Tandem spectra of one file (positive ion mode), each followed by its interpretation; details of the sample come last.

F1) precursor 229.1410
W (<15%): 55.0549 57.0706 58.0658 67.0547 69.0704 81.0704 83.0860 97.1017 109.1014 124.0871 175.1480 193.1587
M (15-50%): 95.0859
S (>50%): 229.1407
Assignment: Tentative composition C10H22NaO4+. The call may need more than this one scan. (p = 0.73). RT 5.7 min.
Fragment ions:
55.0549 C4H7+
57.0706 C4H9+
67.0547 C5H7+
69.0704 C5H9+
81.0704 C6H9+
83.0860 C6H11+
95.0859 C7H11+
97.1017 C7H13+
109.1014 C8H13+
229.1407 precursor

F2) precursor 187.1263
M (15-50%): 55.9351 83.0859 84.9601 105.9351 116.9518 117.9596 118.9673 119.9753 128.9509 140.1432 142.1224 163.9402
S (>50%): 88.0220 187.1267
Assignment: Tentative composition C9H19N2S+. The call may need more than this one scan. RT 5.7 min.

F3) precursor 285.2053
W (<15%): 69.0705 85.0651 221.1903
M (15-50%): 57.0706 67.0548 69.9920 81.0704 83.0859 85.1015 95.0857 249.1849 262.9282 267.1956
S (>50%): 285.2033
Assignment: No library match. Formula: undetermined. Losses from the precursor: H2O to 267.1956, 2 H2O to 249.1849, CH2O2 + H2O to 221.1903. By mass alone: 95.0857 C7H11+, 85.1015 C6H13+, 85.0651 C5H9O+, 83.0859 C6H11+, 81.0704 C6H9+, 69.0705 C5H9+, 67.0548 C5H7+, 57.0706 C4H9+. RT 5.7 min.

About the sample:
Instrument: Q Exactive
Study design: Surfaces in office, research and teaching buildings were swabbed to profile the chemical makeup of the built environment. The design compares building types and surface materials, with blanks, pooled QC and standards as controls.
Run type: standard
Method: C18 positive ESI Q Exactive Plus
Data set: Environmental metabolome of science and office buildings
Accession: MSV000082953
